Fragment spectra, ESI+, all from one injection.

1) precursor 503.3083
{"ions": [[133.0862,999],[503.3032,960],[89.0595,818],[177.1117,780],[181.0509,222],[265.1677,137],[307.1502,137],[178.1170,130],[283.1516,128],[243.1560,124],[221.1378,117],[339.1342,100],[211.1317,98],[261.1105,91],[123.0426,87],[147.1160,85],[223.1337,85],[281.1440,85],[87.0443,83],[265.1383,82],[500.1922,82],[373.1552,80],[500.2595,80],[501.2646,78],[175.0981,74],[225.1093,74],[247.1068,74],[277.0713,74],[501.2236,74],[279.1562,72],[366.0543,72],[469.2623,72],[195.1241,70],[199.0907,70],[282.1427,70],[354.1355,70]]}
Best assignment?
Small ions: 147.1160 C11H15+, 89.0595 C4H9O2+, 87.0443 C4H7O2+. Observed at 158 s.

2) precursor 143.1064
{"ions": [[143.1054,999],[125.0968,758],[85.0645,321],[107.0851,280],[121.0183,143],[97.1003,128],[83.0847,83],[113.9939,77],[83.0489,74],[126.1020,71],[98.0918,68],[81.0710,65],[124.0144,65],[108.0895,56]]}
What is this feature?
Ion formula C8H15O2+; adduct and structure open. A better scan would help confirm this. Observed at 159 s.

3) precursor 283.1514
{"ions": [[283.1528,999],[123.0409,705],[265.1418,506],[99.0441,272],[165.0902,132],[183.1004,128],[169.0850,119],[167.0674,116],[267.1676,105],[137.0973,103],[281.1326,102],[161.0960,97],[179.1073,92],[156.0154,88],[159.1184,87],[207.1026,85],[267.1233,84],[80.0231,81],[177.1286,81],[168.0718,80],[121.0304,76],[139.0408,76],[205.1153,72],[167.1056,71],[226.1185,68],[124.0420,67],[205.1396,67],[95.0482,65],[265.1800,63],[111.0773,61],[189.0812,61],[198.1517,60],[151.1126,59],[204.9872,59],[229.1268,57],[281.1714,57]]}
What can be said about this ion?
Small ions: 99.0441 C5H7O2+. Observed at 159 s.

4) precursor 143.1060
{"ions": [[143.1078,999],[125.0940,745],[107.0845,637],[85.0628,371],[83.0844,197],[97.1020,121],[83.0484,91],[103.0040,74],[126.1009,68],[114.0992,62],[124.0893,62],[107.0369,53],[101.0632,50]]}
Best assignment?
Precursor loses H2O to 125.0940, 2 H2O to 107.0845, C2H4O2 to 83.0844. Small ions: 83.0484 C5H7O+. Observed at 160 s.

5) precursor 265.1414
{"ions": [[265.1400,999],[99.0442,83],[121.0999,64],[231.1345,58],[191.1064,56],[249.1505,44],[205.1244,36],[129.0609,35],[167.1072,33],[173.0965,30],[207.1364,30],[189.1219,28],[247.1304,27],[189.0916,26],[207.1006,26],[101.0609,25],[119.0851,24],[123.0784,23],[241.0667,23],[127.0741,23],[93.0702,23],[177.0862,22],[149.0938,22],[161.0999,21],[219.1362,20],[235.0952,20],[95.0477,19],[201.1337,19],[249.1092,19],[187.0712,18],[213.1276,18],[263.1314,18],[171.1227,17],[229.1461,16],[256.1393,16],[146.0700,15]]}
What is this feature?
Best ion formula, uncertain: C13H22NaO4+. Another ion of the same compound would help confirm this. Observed at 160 s.

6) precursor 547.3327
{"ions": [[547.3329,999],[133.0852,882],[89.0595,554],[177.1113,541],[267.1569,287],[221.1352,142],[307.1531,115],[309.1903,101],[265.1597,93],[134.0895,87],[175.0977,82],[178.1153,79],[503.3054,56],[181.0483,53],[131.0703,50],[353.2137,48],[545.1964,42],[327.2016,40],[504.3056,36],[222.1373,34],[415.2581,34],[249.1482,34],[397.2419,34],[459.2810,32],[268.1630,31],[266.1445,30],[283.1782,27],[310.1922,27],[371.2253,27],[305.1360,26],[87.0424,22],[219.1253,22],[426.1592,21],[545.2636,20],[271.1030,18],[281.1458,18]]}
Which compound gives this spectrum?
Tentatively dodecaethylene glycol, OCCOCCOCCOCCOCCOCCOCCOCCOCCOCCOCCOCCO (C24H50O13, [M+H]+). Class: Organooxygen compounds. Observed at 162 s.
Peak assignments: 89.0595 C4H9O2+; 131.0703 C6H11O3+; 133.0852 C6H13O3+; 177.1113 C8H17O4+; 181.0483 C9H9O4+; 309.1903 C14H29O7+; 503.3054 C22H47O12+ (C2H4O lost); 547.3329 C24H51O13+ precursor
Chance of each structure for C24H50O13 [M+H]+: dodecaethylene glycol, OCCOCCOCCOCCOCCOCCOCCOCCOCCOCCOCCOCCO: 0.69; none of these: 0.31

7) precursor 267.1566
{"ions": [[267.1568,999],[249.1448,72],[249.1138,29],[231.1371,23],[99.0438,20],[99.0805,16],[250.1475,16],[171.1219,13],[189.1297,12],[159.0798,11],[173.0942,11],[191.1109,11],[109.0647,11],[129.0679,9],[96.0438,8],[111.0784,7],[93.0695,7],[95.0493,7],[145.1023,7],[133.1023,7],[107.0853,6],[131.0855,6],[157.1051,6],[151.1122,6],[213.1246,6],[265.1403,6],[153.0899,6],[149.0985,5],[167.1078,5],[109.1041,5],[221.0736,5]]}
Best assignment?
Best ion formula, uncertain: C13H24NaO4+. Observed at 162 s.
Peak assignments: 93.0695 C7H9+ (C6H15NaO4 lost); 95.0493 C6H7O+ (C7H17NaO3 lost); 99.0438 C5H7O2+ (C8H17NaO2 lost); 99.0805 C6H11O+ (C7H13NaO3 lost); 107.0853 C8H11+ (C5H13NaO4 lost); 109.0647 C7H9O+ (C6H15NaO3 lost); 111.0784 C5H12NaO+ (C8H12O3 lost); 131.0855 C10H11+ (C3H13NaO4 lost); 151.1122 C10H15O+ (C3H9NaO3 lost); 153.0899 C9H13O2+ (C4H11NaO2 lost); 249.1448 C13H22NaO3+ (H2O lost); 267.1568 C13H24NaO4+ precursor

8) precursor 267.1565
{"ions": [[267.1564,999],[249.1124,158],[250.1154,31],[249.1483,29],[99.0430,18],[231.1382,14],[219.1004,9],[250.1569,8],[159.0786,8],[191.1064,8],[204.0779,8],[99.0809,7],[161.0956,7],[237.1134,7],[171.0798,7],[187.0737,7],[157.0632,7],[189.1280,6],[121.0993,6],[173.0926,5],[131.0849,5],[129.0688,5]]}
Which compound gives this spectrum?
Ion formula C13H24NaO4+; adduct and structure open. Observed at 163 s.

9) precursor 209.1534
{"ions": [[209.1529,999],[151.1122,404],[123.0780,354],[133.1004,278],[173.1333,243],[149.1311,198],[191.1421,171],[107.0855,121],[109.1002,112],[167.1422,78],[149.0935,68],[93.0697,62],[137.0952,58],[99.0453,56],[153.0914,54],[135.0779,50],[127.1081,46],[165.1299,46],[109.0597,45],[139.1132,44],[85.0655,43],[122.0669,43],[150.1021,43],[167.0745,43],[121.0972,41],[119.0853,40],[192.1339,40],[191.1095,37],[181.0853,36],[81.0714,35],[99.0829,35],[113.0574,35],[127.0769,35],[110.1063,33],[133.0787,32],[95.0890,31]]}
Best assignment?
Ion formula C13H21O2+; adduct and structure open. A better scan would help confirm this. Observed at 163 s.
Peak assignments: 85.0655 C5H9O+ (C8H12O lost); 93.0697 C7H9+ (C6H12O2 lost); 107.0855 C8H11+ (C5H10O2 lost); 109.1002 C8H13+ (C5H8O2 lost); 119.0853 C9H11+ (C4H10O2 lost); 133.1004 C10H13+ (C3H8O2 lost); 137.0952 C9H13O+ (C4H8O lost); 149.1311 C11H17+ (C2H4O2 lost); 151.1122 C10H15O+ (C3H6O lost); 153.0914 C9H13O2+ (C4H8 lost); 167.1422 C11H19O+ (C2H2O lost); 191.1421 C13H19O+ (H2O lost); 209.1529 C13H21O2+ precursor
Chance of each structure for C13H20O2 [M+H]+: CC(=O)C=CC12OC1(C)CCCC2(C)C: 0.25; 2,4,4-Trimethyl-3-(3-oxobutyl)cyclohex-2-enone, CC(=O)CCC1=C(C)C(=O)CCC1(C)C: 0.07; hydroxy-beta-ionone, CC(=O)C=CC1=C(C)CC(O)CC1(C)C: 0.06; none of these: 0.62

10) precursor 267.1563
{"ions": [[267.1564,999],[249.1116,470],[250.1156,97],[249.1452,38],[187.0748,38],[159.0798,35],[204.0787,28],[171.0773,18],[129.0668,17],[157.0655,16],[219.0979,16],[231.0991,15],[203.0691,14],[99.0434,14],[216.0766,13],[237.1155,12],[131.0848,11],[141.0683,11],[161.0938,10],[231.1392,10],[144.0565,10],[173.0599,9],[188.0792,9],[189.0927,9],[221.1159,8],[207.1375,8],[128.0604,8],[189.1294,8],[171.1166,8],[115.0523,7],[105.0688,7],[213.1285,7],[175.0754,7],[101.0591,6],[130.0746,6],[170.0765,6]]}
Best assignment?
Best ion formula, uncertain: C13H24NaO4+. A better scan would help confirm this. Observed at 164 s.

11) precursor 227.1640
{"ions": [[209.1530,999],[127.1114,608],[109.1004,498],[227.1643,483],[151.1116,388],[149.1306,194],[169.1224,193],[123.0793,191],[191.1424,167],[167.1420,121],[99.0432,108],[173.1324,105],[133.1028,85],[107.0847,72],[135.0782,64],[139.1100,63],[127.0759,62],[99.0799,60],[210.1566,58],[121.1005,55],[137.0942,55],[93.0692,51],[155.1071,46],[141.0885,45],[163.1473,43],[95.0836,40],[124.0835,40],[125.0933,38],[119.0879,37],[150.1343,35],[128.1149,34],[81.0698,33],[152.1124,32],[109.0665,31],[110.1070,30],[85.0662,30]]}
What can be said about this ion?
Ion C13H23O3+, likely [M+H]+ of C13H22O3; structure open. Observed at 164 s.
Peak assignments: 93.0692 C7H9+ (C6H14O3 lost); 99.0432 C5H7O2+ (C8H16O lost); 99.0799 C6H11O+ (C7H12O2 lost); 107.0847 C8H11+ (C5H12O3 lost); 109.1004 C8H13+ (C5H10O3 lost); 121.1005 C9H13+ (C4H10O3 lost); 123.0793 C8H11O+ (C5H12O2 lost); 127.0759 C7H11O2+ (C6H12O lost); 127.1114 C8H15O+ (C5H8O2 lost); 151.1116 C10H15O+ (C3H8O2 lost); 155.1071 C9H15O2+ (C4H8O lost); 163.1473 C12H19+ (CH2O2 + H2O lost); 167.1420 C11H19O+ (C2H4O2 lost); 169.1224 C10H17O2+ (C3H6O lost); 173.1324 C13H17+ (3 H2O lost); 191.1424 C13H19O+ (2 H2O lost); 209.1530 C13H21O2+ (H2O lost); 227.1643 C13H23O3+ precursor
Chance of each structure for C13H22O3 [M+H]+: 6,6-dimethyl-2,5,10-undecanetrione, CC(=O)CCCC(C)(C)C(=O)CCC(C)=O: 0.19; none of these: 0.81

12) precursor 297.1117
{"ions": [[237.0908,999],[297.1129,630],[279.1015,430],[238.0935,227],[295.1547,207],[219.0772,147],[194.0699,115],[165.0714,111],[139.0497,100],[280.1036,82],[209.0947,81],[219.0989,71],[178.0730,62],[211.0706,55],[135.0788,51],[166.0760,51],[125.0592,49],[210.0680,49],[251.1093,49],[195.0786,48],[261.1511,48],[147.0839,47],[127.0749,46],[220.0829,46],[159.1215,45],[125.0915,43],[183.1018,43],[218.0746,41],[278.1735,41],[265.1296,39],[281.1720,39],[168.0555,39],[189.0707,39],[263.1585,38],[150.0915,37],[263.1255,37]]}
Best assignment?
Ion C18H17O4+, likely [M+H]+ of C18H16O4; structure open. Observed at 164 s.
Peak assignments: 125.0592 C7H9O2+ (C11H8O2 lost); 127.0749 C7H11O2+ (C11H6O2 lost); 209.0947 C15H13O+ (C3H4O3 lost); 237.0908 C16H13O2+ (C2H4O2 lost); 279.1015 C18H15O3+ (H2O lost); 297.1129 C18H17O4+ precursor

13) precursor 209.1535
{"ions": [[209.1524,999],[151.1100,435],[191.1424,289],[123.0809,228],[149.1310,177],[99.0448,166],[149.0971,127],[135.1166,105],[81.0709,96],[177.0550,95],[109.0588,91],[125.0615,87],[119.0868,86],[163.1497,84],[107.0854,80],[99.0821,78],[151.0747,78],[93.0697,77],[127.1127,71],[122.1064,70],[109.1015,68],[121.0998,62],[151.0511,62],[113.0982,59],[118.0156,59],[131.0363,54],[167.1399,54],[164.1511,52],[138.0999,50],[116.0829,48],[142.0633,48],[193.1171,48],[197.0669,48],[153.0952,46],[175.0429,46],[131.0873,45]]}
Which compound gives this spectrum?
Ion formula C13H21O2+; adduct and structure open. Observed at 164 s.

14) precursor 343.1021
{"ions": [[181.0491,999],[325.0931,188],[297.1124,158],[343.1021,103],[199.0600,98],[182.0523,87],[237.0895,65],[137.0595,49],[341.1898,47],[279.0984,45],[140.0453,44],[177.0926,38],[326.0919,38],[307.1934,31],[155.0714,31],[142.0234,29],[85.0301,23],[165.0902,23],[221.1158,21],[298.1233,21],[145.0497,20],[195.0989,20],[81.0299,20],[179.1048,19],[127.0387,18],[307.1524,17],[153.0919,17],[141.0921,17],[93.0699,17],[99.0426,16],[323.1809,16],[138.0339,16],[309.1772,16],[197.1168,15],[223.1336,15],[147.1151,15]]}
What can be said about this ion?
Ion formula C15H19O9+; adduct and structure open. A better scan would help confirm this. Observed at 166 s.
Peak assignments: 137.0595 C8H9O2+; 181.0491 C9H9O4+ (C6H10O5 lost); 199.0600 C9H11O5+ (C6H8O4 lost); 343.1021 C15H19O9+ precursor

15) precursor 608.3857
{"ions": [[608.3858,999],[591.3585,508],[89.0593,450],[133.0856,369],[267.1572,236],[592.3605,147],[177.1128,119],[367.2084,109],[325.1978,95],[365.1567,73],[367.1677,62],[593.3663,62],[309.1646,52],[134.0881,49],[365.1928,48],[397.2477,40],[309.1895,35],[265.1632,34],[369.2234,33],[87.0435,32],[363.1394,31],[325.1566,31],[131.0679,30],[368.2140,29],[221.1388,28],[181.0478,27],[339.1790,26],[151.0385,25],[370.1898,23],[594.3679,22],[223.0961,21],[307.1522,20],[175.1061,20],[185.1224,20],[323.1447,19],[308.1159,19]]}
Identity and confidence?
Likely HO-PEG13-OH, OCCOCCOCCOCCOCCOCCOCCOCCOCCOCCOCCOCCOCCO (C26H54O14, [M+NH4]+). Class: Organooxygen compounds. Observed at 167 s.
Peak assignments: 87.0435 C4H7O2+; 89.0593 C4H9O2+ from *CCOCCO; 133.0856 C6H13O3+ from *CCOCCOCCO; 151.0385 C8H7O3+; 223.0961 C12H15O4+; 265.1632 C12H25O6+ from *CCOCCOCCOCCOCCOCCO; 307.1522 C17H23O5+; 309.1895 C14H29O7+ from *CCOCCOCCOCCOCCOCCOCCO; 591.3585 C26H55O14+ (NH3 lost); 608.3858 C26H58NO14+ precursor
Chance of each structure for C26H54O14 [M+NH4]+: HO-PEG13-OH, OCCOCCOCCOCCOCCOCCOCCOCCOCCOCCOCCOCCOCCO: 0.84; none of these: 0.16

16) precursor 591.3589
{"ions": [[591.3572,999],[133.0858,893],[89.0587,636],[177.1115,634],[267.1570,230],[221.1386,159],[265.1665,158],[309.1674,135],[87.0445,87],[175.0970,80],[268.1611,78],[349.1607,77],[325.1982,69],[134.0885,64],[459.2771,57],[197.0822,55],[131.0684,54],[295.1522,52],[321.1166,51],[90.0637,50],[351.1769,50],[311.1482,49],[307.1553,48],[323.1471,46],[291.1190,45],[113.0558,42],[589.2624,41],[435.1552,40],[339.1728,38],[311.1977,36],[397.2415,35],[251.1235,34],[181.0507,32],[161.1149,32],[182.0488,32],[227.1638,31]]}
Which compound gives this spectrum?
Likely HO-PEG13-OH, OCCOCCOCCOCCOCCOCCOCCOCCOCCOCCOCCOCCOCCO (C26H54O14, [M+H]+). Class: Organooxygen compounds. Observed at 167 s.
Peak assignments: 87.0445 C4H7O2+; 89.0587 C4H9O2+ from *CCOCCO; 133.0858 C6H13O3+ from *CCOCCOCCO; 177.1115 C8H17O4+ from *CCOCCOCCOCCO; 221.1386 C10H21O5+ from *CCOCCOCCOCCOCCO; 295.1522 C16H23O5+; 311.1482 C16H23O6+; 321.1166 C13H21O9+; 323.1471 C17H23O6+; 591.3572 C26H55O14+ precursor
Chance of each structure for C26H54O14 [M+H]+: HO-PEG13-OH, OCCOCCOCCOCCOCCOCCOCCOCCOCCOCCOCCOCCOCCO: 0.72; none of these: 0.28
